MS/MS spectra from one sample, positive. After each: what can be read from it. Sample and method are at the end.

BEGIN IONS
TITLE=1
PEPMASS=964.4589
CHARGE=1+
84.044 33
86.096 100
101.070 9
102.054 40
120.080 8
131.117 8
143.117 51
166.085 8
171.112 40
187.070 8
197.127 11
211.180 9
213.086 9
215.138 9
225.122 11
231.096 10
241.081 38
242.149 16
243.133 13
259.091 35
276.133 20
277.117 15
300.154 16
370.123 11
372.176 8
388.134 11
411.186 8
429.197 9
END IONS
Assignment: C43H66N9O16+; most likely C43H65N9O16 as [M+H]+. No structure assigned. Elutes at 12.2 min.
Annotated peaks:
  m/z 84.044 C4H6NO+
  m/z 86.096 C5H12N+
  m/z 101.070 C4H9N2O+
  m/z 102.054 C4H8NO2+
  m/z 120.080 C8H10N+
  m/z 131.117 C6H15N2O+
  m/z 143.117 C7H15N2O+
  m/z 166.085 C9H12NO2+
  m/z 171.112 C8H15N2O2+
  m/z 197.127 C10H17N2O2+
  m/z 211.180 C12H23N2O+
  m/z 215.138 C10H19N2O3+
  m/z 225.122 C11H17N2O3+
  m/z 242.149 C11H20N3O3+
  m/z 300.154 C14H18N7O+
  m/z 370.123 C16H16N7O4+
  m/z 372.176 C17H22N7O3+
  m/z 388.134 C16H18N7O5+
  m/z 411.186 C19H23N8O3+
  m/z 429.197 C19H25N8O4+

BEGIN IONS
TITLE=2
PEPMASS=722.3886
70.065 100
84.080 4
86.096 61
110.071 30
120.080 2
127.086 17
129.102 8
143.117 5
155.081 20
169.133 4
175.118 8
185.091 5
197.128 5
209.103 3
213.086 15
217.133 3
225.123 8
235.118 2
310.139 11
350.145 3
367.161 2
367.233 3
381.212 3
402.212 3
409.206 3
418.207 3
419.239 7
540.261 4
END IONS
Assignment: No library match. Formula: undetermined. Small ions: 155.081 C7H11N2O2+, 143.117 C7H15N2O+, 129.102 C6H13N2O+, 127.086 C6H11N2O+, 110.071 C5H8N3+, 86.096 C5H12N+, 70.065 C4H8N+. Often a marker: 110.071 (histidine immonium), 86.096 (leucine or isoleucine immonium), 70.065 (proline immonium); isomers are possible. Elutes at 12.1 min.

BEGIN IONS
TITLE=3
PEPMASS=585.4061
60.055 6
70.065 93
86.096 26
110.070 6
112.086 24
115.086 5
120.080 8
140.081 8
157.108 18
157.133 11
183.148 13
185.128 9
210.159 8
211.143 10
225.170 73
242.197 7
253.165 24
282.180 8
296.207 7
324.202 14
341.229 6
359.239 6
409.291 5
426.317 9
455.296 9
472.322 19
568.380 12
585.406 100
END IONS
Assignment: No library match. Formula: undetermined. Small ions: 157.133 C8H17N2O+, 157.108 C6H13N4O+, 140.081 C6H10N3O+, 120.080 C8H10N+, 115.086 C5H11N2O+, 112.086 C5H10N3+, 110.070 C5H8N3+, 86.096 C5H12N+, 70.065 C4H8N+. Often a marker: 86.096 (leucine or isoleucine immonium), 70.065 (proline immonium); isomers are possible. Elutes at 12.1 min.

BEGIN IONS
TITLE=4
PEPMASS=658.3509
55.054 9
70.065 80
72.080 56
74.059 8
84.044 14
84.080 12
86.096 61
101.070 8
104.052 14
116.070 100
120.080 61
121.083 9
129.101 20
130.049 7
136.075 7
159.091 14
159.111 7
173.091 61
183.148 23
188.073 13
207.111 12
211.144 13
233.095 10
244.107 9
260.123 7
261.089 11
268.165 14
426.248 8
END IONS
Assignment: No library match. Formula: undetermined. Small ions: 173.091 C7H13N2O3+, 159.111 C7H15N2O2+, 159.091 C10H11N2+, 136.075 C8H10NO+, 130.049 C5H8NO3+, 129.101 C6H13N2O+, 120.080 C8H10N+, 116.070 C5H10NO2+, 101.070 C4H9N2O+, 86.096 C5H12N+, 84.080 C5H10N+, 84.044 C4H6NO+, 74.059 C3H8NO+, 72.080 C4H10N+, 70.065 C4H8N+, 55.054 C4H7+. Often a marker: 120.080 (phenylalanine immonium), 86.096 (leucine or isoleucine immonium), 70.065 (proline immonium); isomers are possible. Elutes at 12.2 min.

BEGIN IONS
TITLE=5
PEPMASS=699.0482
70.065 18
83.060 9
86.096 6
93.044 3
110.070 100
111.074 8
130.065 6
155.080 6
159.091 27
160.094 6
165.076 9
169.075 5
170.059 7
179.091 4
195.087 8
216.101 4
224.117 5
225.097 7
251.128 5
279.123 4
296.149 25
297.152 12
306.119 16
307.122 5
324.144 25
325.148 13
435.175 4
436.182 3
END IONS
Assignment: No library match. Formula: undetermined. Small ions: 169.075 C11H9N2+, 159.091 C10H11N2+, 155.080 C7H11N2O2+, 130.065 C9H8N+, 110.070 C5H8N3+, 86.096 C5H12N+, 83.060 C4H7N2+, 70.065 C4H8N+. Often a marker: 159.091 (tryptophan immonium), 110.070 (histidine immonium), 70.065 (proline immonium); isomers are possible. Elutes at 12.1 min.

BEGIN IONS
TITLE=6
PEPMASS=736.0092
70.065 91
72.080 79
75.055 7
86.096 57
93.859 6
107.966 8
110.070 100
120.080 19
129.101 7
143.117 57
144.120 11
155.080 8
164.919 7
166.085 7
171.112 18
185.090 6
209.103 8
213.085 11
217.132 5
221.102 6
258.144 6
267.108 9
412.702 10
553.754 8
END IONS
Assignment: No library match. Formula: undetermined. Small ions: 155.080 C7H11N2O2+, 143.117 C7H15N2O+, 129.101 C6H13N2O+, 120.080 C8H10N+, 110.070 C5H8N3+, 86.096 C5H12N+, 75.055 C2H7N2O+, 72.080 C4H10N+, 70.065 C4H8N+. Often a marker: 120.080 (phenylalanine immonium), 110.070 (histidine immonium), 86.096 (leucine or isoleucine immonium); isomers are possible. Elutes at 12.1 min.

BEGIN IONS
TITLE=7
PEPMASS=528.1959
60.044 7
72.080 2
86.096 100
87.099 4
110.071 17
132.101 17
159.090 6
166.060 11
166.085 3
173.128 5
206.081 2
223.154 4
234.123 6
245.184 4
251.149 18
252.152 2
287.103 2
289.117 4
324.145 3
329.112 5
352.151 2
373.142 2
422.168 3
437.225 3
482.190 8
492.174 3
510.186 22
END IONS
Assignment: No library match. Ranked ion formulas (unconfirmed): C26H30N3O9+ (82% of fragment height). Top candidate: [M+H]+ of C26H29N3O9. Assuming C26H30N3O9+: fragments: 482.190 C25H28N3O7+, 234.123 C12H16N3O2+, 173.128 C8H17N2O2+, 166.060 C7H8N3O2+, 159.090 C10H11N2+, 132.101 C6H14NO2+, 110.071 C5H8N3+, 86.096 C5H12N+, 60.044 C2H6NO+. Elutes at 12.2 min.

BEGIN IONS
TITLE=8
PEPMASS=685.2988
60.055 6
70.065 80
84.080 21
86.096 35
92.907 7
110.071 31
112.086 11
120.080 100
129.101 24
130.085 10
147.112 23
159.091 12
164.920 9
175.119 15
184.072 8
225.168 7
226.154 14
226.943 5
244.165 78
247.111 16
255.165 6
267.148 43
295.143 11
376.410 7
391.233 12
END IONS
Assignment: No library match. Formula: undetermined. Small ions: 147.112 C6H15N2O2+, 130.085 C6H12NO2+, 129.101 C6H13N2O+, 120.080 C8H10N+, 112.086 C5H10N3+, 110.071 C5H8N3+, 86.096 C5H12N+, 84.080 C5H10N+, 70.065 C4H8N+. Often a marker: 120.080 (phenylalanine immonium), 110.071 (histidine immonium), 84.080 (lysine or pipecolate immonium); isomers are possible. Elutes at 12.2 min.

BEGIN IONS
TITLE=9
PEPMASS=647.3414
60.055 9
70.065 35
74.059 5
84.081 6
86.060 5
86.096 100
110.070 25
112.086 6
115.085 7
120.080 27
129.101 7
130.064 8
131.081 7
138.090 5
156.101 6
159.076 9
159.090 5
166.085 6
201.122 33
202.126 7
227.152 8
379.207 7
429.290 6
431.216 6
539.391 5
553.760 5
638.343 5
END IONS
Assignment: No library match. Ranked ion formulas (unconfirmed): C36H47N4O7+ (93% of fragment height). Small ions: 166.085 C9H12NO2+, 159.090 C10H11N2+, 159.076 C6H11N2O3+, 156.101 C8H14NO2+, 138.090 C8H12NO+, 131.081 C5H11N2O2+, 130.064 C9H8N+, 129.101 C6H13N2O+, 120.080 C8H10N+, 115.085 C5H11N2O+, 112.086 C5H10N3+, 110.070 C5H8N3+, 86.096 C5H12N+, 84.081 C5H10N+, 74.059 C3H8NO+, 70.065 C4H8N+. Often a marker: 120.080 (phenylalanine immonium), 110.070 (histidine immonium), 86.096 (leucine or isoleucine immonium); isomers are possible. Elutes at 12.1 min.

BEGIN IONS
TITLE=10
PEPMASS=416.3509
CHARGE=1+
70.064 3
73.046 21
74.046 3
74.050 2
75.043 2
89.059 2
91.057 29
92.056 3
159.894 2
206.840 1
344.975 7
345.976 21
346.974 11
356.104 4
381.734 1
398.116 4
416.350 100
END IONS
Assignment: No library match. Formula: undetermined. Small ions: 89.059 C4H9O2+, 75.043 C3H7O2+, 70.064 C4H8N+. Elutes at 12.2 min.

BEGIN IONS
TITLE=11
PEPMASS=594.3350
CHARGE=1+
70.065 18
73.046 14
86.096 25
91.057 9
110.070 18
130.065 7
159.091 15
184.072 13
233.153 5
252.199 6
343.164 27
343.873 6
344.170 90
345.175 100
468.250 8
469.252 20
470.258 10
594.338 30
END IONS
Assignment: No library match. Formula: undetermined. Small ions: 159.091 C10H11N2+, 110.070 C5H8N3+, 86.096 C5H12N+, 70.065 C4H8N+. Often a marker: 159.091 (tryptophan immonium), 110.070 (histidine immonium), 70.065 (proline immonium); isomers are possible. Elutes at 12.2 min.

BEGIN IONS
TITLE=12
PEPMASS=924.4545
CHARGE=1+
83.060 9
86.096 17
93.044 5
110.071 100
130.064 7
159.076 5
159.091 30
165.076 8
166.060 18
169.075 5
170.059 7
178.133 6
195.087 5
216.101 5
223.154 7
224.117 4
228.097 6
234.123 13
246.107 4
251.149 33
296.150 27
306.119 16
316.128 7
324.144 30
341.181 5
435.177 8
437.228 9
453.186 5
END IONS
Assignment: Tentative composition C43H62N11O12+. This ion alone may not settle the call. Elutes at 12.1 min.
Annotated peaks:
  m/z 83.060 C4H7N2+
  m/z 86.096 C5H12N+
  m/z 93.044 C5H5N2+
  m/z 110.071 C5H8N3+
  m/z 130.064 C9H8N+
  m/z 159.076 C6H11N2O3+
  m/z 159.091 C10H11N2+
  m/z 165.076 C7H9N4O+
  m/z 166.060 C7H8N3O2+
  m/z 169.075 C11H9N2+
  m/z 170.059 C11H8NO+
  m/z 178.133 C10H16N3+
  m/z 195.087 C8H11N4O2+
  m/z 216.101 C13H14NO2+
  m/z 223.154 C11H19N4O+
  m/z 224.117 C14H14N3+
  m/z 296.150 C18H20N2O2+•
  m/z 306.119 C14H12N9+
  m/z 316.128 C17H14N7+
  m/z 324.144 C19H20N2O3+•
  m/z 341.181 C16H21N8O+

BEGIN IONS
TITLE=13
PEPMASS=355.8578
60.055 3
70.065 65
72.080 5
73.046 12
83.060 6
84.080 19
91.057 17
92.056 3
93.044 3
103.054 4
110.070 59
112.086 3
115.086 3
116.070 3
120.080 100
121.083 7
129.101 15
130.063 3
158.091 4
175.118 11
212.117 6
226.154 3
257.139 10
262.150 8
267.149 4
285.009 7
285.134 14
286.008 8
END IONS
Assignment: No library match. Formula: undetermined. Small ions: 129.101 C6H13N2O+, 120.080 C8H10N+, 110.070 C5H8N3+, 84.080 C5H10N+, 83.060 C4H7N2+, 70.065 C4H8N+. Often a marker: 120.080 (phenylalanine immonium), 110.070 (histidine immonium), 84.080 (lysine or pipecolate immonium); isomers are possible. Elutes at 12.1 min.

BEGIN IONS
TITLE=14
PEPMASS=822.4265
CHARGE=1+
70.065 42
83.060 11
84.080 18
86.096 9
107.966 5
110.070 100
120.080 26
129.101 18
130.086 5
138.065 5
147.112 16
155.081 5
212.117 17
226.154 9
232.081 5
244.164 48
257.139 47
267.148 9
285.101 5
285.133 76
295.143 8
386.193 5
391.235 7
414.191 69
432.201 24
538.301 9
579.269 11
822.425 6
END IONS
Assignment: Tentative composition C44H56N9O7+. Elutes at 12.1 min.
Candidates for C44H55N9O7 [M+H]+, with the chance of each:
  NCCCCC(NC(=O)C1CCCN1C(=O)C(Cc1ccccc1)NC(=O)C(Cc1ccccc1)NC(=O)C(Cc1ccccc1)NC(=O)C(N)Cc1cnc[nH]1)C(=O)O: 0.14
  not listed: 0.86
Annotated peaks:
  m/z 70.065 C4H8N+
  m/z 83.060 C4H7N2+
  m/z 84.080 C5H10N+
  m/z 86.096 C5H12N+
  m/z 110.070 C5H8N3+
  m/z 120.080 C8H10N+
  m/z 129.101 C6H13N2O+
  m/z 130.086 C6H12NO2+
  m/z 138.065 C6H8N3O+
  m/z 147.112 C6H15N2O2+
  m/z 155.081 C7H11N2O2+
  m/z 212.117 C13H14N3+
  m/z 226.154 C11H20N3O2+
  m/z 232.081 C10H10N5O2+
  m/z 244.164 C11H22N3O3+
  m/z 257.139 C14H17N4O+
  m/z 267.148 C17H19N2O+
  m/z 285.101 C19H13N2O+
  m/z 386.193 C22H28NO5+
  m/z 391.235 C25H31N2O2+
  m/z 414.191 C26H26N2O3+•
  m/z 432.201 C24H26N5O3+
  m/z 579.269 C37H39O6+
  m/z 822.425 C44H56N9O7+ precursor

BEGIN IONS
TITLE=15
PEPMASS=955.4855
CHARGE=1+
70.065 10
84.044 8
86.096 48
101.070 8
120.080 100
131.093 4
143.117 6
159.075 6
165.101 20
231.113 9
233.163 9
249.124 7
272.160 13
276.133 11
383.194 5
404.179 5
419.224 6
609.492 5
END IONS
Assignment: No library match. Formula: undetermined. Small ions: 165.101 C9H13N2O+, 143.117 C7H15N2O+, 120.080 C8H10N+, 101.070 C4H9N2O+, 86.096 C5H12N+, 84.044 C4H6NO+, 70.065 C4H8N+. Often a marker: 120.080 (phenylalanine immonium), 86.096 (leucine or isoleucine immonium); isomers are possible. Elutes at 12.2 min.

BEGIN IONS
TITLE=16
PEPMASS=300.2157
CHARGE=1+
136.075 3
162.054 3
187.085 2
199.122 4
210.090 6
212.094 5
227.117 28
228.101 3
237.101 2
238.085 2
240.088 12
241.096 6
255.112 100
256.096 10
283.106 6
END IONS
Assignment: Composition C16H30NO4+; not identified further. A better scan would help confirm this. Much of the strong signal is not assigned to this ion. Elutes at 12.2 min.

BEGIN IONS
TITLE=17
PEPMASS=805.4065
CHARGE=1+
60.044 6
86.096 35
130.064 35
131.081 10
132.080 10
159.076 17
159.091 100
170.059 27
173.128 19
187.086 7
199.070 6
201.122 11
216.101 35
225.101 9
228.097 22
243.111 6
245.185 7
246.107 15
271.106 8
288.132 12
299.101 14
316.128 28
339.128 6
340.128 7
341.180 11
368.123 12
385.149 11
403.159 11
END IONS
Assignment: [M+H]+ of C37H56N8O12; a weak lead is CC(C)CC(NC(=O)C(C)NC(=O)C(CO)NC(=O)C(CC(C)C)NC(=O)C(Cc1c[nH]c2ccccc12)NC(=O)C(CCC(=O)O)NC(=O)C(N)CO)C(=O)O or something close to it. Likely class: Polypeptides. Elutes at 12.1 min.
Annotated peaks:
  m/z 60.044 C2H6NO+
  m/z 86.096 C5H12N+
  m/z 130.064 C9H8N+
  m/z 131.081 C5H11N2O2+
  m/z 132.080 C9H10N+
  m/z 159.076 C6H11N2O3+
  m/z 159.091 C10H11N2+
  m/z 170.059 C11H8NO+
  m/z 173.128 C8H17N2O2+
  m/z 187.086 C11H11N2O+
  m/z 199.070 C8H11N2O4+
  m/z 201.122 C9H17N2O3+
  m/z 216.101 C13H14NO2+
  m/z 225.101 C14H13N2O+
  m/z 243.111 C14H15N2O2+
  m/z 245.185 C12H25N2O3+
  m/z 271.106 C15H15N2O3+
  m/z 288.132 C15H18N3O3+

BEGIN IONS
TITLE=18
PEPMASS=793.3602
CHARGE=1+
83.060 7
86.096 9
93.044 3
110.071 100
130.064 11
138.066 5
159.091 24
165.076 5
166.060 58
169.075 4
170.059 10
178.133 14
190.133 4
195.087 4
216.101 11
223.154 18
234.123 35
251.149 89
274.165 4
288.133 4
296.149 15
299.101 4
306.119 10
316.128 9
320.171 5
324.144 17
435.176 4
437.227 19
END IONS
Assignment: Tentative composition C37H49N10O10+. This ion alone may not settle the call. Elutes at 12.1 min.
Annotated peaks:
  m/z 83.060 C4H7N2+
  m/z 86.096 C5H12N+
  m/z 110.071 C5H8N3+
  m/z 130.064 C9H8N+
  m/z 138.066 C6H8N3O+
  m/z 159.091 C10H11N2+
  m/z 165.076 C7H9N4O+
  m/z 166.060 C7H8N3O2+
  m/z 170.059 C11H8NO+
  m/z 178.133 C10H16N3+
  m/z 216.101 C13H14NO2+
  m/z 223.154 C11H19N4O+
  m/z 234.123 C12H16N3O2+
  m/z 251.149 C12H19N4O2+
  m/z 274.165 C14H20N5O+
  m/z 306.119 C14H12N9+
  m/z 324.144 C17H18N5O2+

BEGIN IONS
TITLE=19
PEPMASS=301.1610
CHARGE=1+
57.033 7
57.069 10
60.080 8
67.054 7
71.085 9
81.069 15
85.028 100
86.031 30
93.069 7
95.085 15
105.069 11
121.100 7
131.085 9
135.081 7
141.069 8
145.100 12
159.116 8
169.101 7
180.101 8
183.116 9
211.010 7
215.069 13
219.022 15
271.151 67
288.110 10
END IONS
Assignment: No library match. Formula: undetermined. Losses from the precursor: CH2O to 271.151. Small ions: 159.116 C12H15+, 145.100 C11H13+, 141.069 C11H9+, 131.085 C10H11+, 121.100 C9H13+, 105.069 C8H9+, 95.085 C7H11+, 93.069 C7H9+, 85.028 C4H5O2+, 81.069 C6H9+, 71.085 C5H11+, 67.054 C5H7+, 60.080 C3H10N+, 57.069 C4H9+, 57.033 C3H5O+. Often a marker: 85.028 (the acylcarnitine marker); isomers are possible. Elutes at 12.2 min.

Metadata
Organism or sample type: Homo sapiens
Acquired on: Orbitrap Fusion Lumos
Study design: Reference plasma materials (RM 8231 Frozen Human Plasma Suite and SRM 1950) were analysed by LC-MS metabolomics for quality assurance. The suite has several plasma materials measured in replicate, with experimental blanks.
Material: plasma (NIST RM 8231 suite)
Extract: cold ethanol protein precipitation
Method: C18 HSS T3, positive mode
Group: suite 3 material B
Study: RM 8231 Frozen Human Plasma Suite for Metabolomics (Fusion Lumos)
